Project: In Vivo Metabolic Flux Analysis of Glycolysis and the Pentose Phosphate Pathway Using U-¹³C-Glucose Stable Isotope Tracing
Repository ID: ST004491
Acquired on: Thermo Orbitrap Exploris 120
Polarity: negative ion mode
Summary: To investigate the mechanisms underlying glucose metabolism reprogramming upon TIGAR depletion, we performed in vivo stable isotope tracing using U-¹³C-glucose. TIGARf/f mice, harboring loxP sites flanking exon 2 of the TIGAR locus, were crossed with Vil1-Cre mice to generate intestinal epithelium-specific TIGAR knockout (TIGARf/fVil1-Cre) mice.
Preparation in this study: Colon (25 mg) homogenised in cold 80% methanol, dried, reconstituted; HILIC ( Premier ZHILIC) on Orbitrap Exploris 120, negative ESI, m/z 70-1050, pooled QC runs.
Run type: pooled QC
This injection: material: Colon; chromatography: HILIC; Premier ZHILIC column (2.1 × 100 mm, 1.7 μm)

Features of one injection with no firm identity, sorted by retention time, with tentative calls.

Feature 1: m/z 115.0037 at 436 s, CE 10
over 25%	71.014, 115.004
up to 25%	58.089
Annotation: Tentatively Fumaric acid, O=C(O)C=CC(=O)O (C4H4O4, [M-H]-). This scan alone may not settle the call. (p = 0.62).
Peak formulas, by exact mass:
  115.004: precursor
  71.014: C3H3O2- loss of CO2
Ranked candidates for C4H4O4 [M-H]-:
  Fumaric acid, O=C(O)C=CC(=O)O 0.62
  none of these 0.38

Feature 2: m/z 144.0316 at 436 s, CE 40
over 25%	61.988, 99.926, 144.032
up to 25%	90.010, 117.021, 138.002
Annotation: Ion formula probably C6H2N5-.

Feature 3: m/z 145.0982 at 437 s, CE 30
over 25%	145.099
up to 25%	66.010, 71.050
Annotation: Ion formula probably C6H13N2O2-. The spectrum may be mixed.

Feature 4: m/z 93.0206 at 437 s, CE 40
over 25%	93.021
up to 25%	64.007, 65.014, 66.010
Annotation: C3HN4-; most likely C3H2N4 as [M-H]-. No structure assigned.

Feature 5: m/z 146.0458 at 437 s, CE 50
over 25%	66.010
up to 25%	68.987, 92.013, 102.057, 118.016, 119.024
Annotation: Ion formula C5H8NO4-; adduct and structure open. The spectrum may be mixed.

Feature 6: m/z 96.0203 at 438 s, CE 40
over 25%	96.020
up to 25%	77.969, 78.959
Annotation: Ion formula C3H2N3O-; adduct and structure open. This scan alone may not settle the call.

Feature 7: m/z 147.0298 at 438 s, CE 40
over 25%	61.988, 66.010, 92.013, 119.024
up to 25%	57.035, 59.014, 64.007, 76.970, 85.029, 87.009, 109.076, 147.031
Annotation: Ion formula C5H7O5-; adduct and structure open. The spectrum may be mixed.

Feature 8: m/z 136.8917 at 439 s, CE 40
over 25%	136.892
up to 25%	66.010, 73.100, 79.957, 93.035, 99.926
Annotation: Likely inorganic or metal-containing ion. This scan alone may not settle the call. (p = 0.77)

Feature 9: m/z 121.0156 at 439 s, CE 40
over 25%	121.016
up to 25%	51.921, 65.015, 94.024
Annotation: Ion formula probably C4HN4O-. This scan alone may not settle the call.

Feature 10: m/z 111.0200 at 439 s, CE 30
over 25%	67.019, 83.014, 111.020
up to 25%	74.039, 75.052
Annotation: C4H3N2O2-; most likely C4H4N2O2 as [M-H]-. No structure assigned. The spectrum may be mixed.

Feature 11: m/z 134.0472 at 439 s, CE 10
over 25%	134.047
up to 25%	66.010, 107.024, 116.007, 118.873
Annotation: Ion formula C5H4N5-; adduct and structure open.

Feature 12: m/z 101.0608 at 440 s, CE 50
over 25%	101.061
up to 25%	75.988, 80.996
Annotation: Ion formula C5H9O2-; adduct and structure open. This scan alone may not settle the call.

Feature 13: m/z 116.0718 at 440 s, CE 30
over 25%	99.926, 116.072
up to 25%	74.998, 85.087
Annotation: Ion formula probably C5H10NO2-.

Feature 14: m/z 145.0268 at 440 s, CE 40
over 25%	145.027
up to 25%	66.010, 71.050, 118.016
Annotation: C5HN6-; most likely C5H2N6 as [M-H]-. No structure assigned. The spectrum may be mixed.

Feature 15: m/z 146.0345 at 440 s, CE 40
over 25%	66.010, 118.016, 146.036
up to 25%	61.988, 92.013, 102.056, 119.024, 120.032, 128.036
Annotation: Ion formula probably C7H4N3O-. (p = 0.68)
